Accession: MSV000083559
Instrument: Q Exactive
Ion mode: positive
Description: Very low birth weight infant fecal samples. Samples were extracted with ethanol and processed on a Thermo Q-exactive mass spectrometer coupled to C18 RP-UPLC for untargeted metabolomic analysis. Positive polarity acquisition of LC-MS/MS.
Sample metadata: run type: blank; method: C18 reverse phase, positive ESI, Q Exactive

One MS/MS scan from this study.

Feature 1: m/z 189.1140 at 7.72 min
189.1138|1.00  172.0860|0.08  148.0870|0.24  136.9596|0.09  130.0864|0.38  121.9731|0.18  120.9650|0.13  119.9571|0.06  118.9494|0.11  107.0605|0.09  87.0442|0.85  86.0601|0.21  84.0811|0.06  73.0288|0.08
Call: Composition C10H13N4+; not identified further. This scan alone may not settle the call. Some main peaks are unassigned, so the spectrum may be mixed.
